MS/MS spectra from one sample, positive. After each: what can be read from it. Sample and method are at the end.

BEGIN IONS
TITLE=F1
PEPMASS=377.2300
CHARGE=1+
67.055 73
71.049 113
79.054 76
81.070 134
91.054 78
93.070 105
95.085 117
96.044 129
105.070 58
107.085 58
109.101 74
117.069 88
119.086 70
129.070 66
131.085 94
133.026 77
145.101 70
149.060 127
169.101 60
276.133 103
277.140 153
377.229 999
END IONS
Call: C20H34NaO5+; most likely C20H34O5 as [M+Na]+. No structure assigned. Estimated probability 0.77. Elutes at 4.0 min.
Peak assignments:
- 67.055: C5H7+
- 71.049: C4H7O+
- 79.054: C6H7+
- 81.070: C6H9+
- 91.054: C7H7+
- 93.070: C7H9+
- 95.085: C7H11+
- 105.070: C8H9+
- 107.085: C8H11+
- 109.101: C8H13+
- 117.069: C9H9+
- 119.086: C9H11+
- 129.070: C10H9+
- 131.085: C10H11+
- 133.026: C6H6NaO2+
- 145.101: C11H13+
- 149.060: C9H9O2+
- 169.101: C13H13+
- 276.133: C14H21NaO4+•
- 277.140: C14H22NaO4+
- 377.229: precursor
Chance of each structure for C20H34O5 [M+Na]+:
- alprostadil, CCCCCC(O)C=CC1C(O)CC(=O)C1CCCCCCC(=O)O: 0.13
- Prostaglandin H1, CCCCCC(O)C=CC1C2CC(OO2)C1CCCCCCC(=O)O: 0.06
- none of these: 0.81

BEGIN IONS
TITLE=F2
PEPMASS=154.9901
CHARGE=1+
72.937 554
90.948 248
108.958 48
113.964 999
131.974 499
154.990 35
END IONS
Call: Reads as inorganic or metal-containing ion. Estimated probability 0.80. Elutes at 4.1 min.

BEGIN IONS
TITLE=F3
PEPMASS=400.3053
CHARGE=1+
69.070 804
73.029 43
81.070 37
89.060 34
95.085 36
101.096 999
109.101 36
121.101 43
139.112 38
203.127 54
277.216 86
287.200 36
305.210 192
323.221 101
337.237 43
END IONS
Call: C22H42NO5+; most likely C22H38O5 as [M+NH4]+. No structure assigned. Estimated probability 0.77. Elutes at 4.1 min.
Peak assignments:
- 69.070: C5H9+
- 73.029: C3H5O2+
- 101.096: C6H13O+
- 121.101: C9H13+
- 203.127: C10H19O4+
- 305.210: C19H29O3+ (C3H13NO2 lost)
- 323.221: C19H31O4+ (C3H11NO lost)
- 337.237: C20H33O4+ (C2H9NO lost)

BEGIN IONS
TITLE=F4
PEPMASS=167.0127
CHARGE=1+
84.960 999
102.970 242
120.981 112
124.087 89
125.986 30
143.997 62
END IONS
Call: Reads as inorganic or metal-containing ion. Estimated probability 0.80. Elutes at 4.1 min.

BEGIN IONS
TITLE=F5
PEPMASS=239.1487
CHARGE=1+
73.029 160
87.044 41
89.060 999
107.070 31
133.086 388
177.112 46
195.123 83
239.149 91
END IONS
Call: [M+H]+ of C10H22O6, probably pentaethylene glycol, OCCOCCOCCOCCOCCO. Class: Organooxygen compounds. Estimated probability 0.88. Elutes at 4.2 min.
Peak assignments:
- 73.029: C3H5O2+
- 87.044: C4H7O2+
- 89.060: C4H9O2+ (*CCOCCO)
- 133.086: C6H13O3+ (*CCOCCOCCO)
- 177.112: C8H17O4+ (*CCOCCOCCOCCO)
- 195.123: C8H19O5+ (C2H4O lost)
- 239.149: precursor
Chance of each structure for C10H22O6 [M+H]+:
- pentaethylene glycol, OCCOCCOCCOCCOCCO: 0.88
- none of these: 0.12

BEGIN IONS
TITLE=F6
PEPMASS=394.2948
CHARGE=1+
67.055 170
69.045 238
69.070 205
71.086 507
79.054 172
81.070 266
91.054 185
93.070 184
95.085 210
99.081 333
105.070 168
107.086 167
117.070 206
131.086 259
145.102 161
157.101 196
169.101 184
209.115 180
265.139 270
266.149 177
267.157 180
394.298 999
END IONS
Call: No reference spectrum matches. No confident formula. Fragments with one fitting formula: 169.101 C13H13+, 157.101 C12H13+, 145.102 C11H13+, 131.086 C10H11+, 117.070 C9H9+, 107.086 C8H11+, 105.070 C8H9+, 99.081 C6H11O+, 95.085 C7H11+, 93.070 C7H9+, 91.054 C7H7+, 81.070 C6H9+, 79.054 C6H7+, 71.086 C5H11+, 69.070 C5H9+, 69.045 C3H5N2+, 67.055 C5H7+. Elutes at 4.2 min.

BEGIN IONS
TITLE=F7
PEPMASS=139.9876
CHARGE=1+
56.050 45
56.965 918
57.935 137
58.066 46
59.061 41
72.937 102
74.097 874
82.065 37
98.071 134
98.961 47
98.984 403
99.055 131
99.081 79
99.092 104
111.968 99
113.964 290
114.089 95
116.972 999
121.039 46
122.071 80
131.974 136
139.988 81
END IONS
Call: Reads as inorganic or metal-containing ion. Estimated probability 0.80. Elutes at 4.3 min.

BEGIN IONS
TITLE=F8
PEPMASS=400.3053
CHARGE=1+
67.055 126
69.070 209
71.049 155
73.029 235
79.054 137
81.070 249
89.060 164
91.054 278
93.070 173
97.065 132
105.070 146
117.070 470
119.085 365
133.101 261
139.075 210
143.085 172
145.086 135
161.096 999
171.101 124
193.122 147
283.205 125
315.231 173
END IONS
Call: C22H42NO5+; most likely C22H38O5 as [M+NH4]+. No structure assigned. Class: Fatty Acyls. Estimated probability 0.88. Elutes at 4.3 min.
Peak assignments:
- 67.055: C5H7+
- 69.070: C5H9+
- 71.049: C4H7O+
- 73.029: C3H5O2+
- 79.054: C6H7+
- 81.070: C6H9+
- 91.054: C7H7+
- 93.070: C7H9+
- 97.065: C6H9O+
- 105.070: C8H9+
- 117.070: C9H9+
- 119.085: C9H11+
- 133.101: C10H13+
- 139.075: C8H11O2+
- 143.085: C11H11+
- 145.086: C7H13O3+
- 161.096: C11H13O+
- 171.101: C9H15O3+
- 193.122: C12H17O2+
- 283.205: C20H27O+
- 315.231: C21H31O2+ (CH11NO3 lost)

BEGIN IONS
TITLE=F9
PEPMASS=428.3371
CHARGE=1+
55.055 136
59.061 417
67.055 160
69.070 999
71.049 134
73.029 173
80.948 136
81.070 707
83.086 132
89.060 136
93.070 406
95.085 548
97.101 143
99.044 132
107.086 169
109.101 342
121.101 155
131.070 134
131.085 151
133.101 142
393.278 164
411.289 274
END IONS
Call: C24H46NO5+; most likely C24H42O5 as [M+NH4]+. No structure assigned. Estimated probability 0.76. Elutes at 4.3 min.
Peak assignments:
- 55.055: C4H7+
- 67.055: C5H7+
- 69.070: C5H9+
- 71.049: C4H7O+
- 73.029: C3H5O2+
- 81.070: C6H9+
- 83.086: C6H11+
- 93.070: C7H9+
- 95.085: C7H11+
- 97.101: C7H13+
- 99.044: C5H7O2+
- 107.086: C8H11+
- 109.101: C8H13+
- 121.101: C9H13+
- 131.070: C6H11O3+
- 131.085: C10H11+
- 133.101: C10H13+

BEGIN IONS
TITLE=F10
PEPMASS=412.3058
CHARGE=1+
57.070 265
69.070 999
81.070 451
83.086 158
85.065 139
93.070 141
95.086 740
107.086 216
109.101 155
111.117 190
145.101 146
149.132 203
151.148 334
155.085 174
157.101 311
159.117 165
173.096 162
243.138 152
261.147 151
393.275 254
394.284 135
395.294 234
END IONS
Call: Tentatively Gemeprost, CCCCC(C)(C)C(O)C=CC1C(O)CC(=O)C1CCCCC=CC(=O)OC (C23H38O5, [M+NH4]+). Estimated probability 0.66. Elutes at 4.4 min.
Peak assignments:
- 57.070: C4H9+
- 69.070: C5H9+
- 81.070: C6H9+
- 83.086: C6H11+
- 85.065: C5H9O+
- 93.070: C7H9+
- 95.086: C7H11+
- 107.086: C8H11+
- 109.101: C8H13+
- 111.117: C8H15+
- 145.101: C11H13+
- 149.132: C11H17+
- 151.148: C11H19+
- 155.085: C12H11+
- 157.101: C12H13+
- 159.117: C12H15+
- 173.096: C12H13O+
Chance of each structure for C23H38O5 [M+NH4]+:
- Gemeprost, CCCCC(C)(C)C(O)C=CC1C(O)CC(=O)C1CCCCC=CC(=O)OC: 0.66
- CC(C)=CCC(C)(C)C(O)C=CC1C(O)CC2OC(CCCCC(=O)O)CC21: 0.07
- none of these: 0.27

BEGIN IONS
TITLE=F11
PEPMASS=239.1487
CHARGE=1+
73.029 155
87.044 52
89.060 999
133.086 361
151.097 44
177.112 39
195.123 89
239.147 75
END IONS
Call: [M+H]+ of C10H22O6, probably pentaethylene glycol, OCCOCCOCCOCCOCCO. Class: Organooxygen compounds. Estimated probability 0.88. Elutes at 4.4 min.
Peak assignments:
- 73.029: C3H5O2+
- 87.044: C4H7O2+
- 89.060: C4H9O2+ (*CCOCCO)
- 133.086: C6H13O3+ (*CCOCCOCCO)
- 151.097: C6H15O4+ (*OCCOCCOCCO)
- 195.123: C8H19O5+ (C2H4O lost)
- 239.147: precursor
Chance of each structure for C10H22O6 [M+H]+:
- pentaethylene glycol, OCCOCCOCCOCCOCCO: 0.88
- none of these: 0.12

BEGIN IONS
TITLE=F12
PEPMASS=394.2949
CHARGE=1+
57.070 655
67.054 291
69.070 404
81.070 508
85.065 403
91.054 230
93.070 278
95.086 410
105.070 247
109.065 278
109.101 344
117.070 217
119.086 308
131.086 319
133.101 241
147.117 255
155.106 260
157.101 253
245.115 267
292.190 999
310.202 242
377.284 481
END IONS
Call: Best ion formula, uncertain: C23H40NO4+. Estimated probability 0.82. Elutes at 4.4 min.
Peak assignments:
- 57.070: C4H9+
- 67.054: C5H7+
- 69.070: C5H9+
- 81.070: C6H9+
- 85.065: C5H9O+
- 91.054: C7H7+
- 93.070: C7H9+
- 95.086: C7H11+
- 105.070: C8H9+
- 109.065: C7H9O+
- 109.101: C8H13+
- 117.070: C9H9+
- 119.086: C9H11+
- 131.086: C10H11+
- 133.101: C10H13+
- 147.117: C11H15+
- 155.106: C9H15O2+
- 157.101: C12H13+
- 292.190: C17H26NO3+
- 310.202: C17H28NO4+ (C6H12 lost)

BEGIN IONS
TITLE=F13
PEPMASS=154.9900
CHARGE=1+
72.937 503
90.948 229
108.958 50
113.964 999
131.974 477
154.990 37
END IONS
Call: Reads as inorganic or metal-containing ion. Estimated probability 0.80. Elutes at 4.5 min.

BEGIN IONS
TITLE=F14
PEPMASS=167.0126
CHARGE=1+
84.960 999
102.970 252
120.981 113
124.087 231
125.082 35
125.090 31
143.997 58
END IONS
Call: Likely calcium adduct ion: CaC5H7N2O2+. Estimated probability 0.89. Elutes at 4.5 min.

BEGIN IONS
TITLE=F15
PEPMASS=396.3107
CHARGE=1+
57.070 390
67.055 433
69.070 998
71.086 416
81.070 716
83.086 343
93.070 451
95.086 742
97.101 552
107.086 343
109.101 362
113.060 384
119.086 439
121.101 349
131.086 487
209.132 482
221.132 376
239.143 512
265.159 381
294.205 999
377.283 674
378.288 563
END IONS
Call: C23H42NO4+; most likely C23H38O4 as [M+NH4]+. No structure assigned. This scan alone may not settle the call. Estimated probability 0.76. Elutes at 4.6 min.
Peak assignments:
- 57.070: C4H9+
- 67.055: C5H7+
- 69.070: C5H9+
- 71.086: C5H11+
- 81.070: C6H9+
- 83.086: C6H11+
- 93.070: C7H9+
- 95.086: C7H11+
- 97.101: C7H13+
- 107.086: C8H11+
- 109.101: C8H13+
- 113.060: C6H9O2+
- 119.086: C9H11+
- 121.101: C9H13+
- 131.086: C10H11+
- 209.132: C16H17+
Chance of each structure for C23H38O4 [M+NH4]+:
- Trimoprostil, CCCCC(C)(C)C(O)C=CC1C(C)CC(=O)C1CC=CCCCC(=O)O: 0.14
- Meteneprost, C=C1CC(O)C(C=CC(O)C(C)(C)CCCC)C1CC=CCCCC(=O)O: 0.06
- CCCCC(C)(C)C(O)C=CC1C(CC=CCCCC(=O)OC)=CCC1O: 0.05
- CCCCC(C)CC(O)C=CC1C(O)CC2C=C(CCCCC(=O)O)CC21: 0.03
- CCCCC(C)(C)C(O)C=CC1C2CCC(O2)C1CC=CCCCC(=O)O: 0.03
- none of these: 0.69

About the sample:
Source given for the study: environmental samples
Acquired on: Q Exactive
Preparation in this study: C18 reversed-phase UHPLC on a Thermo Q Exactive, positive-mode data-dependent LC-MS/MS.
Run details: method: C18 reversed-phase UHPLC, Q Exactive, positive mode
Project: EMP 500 Metabolomics
Keywords: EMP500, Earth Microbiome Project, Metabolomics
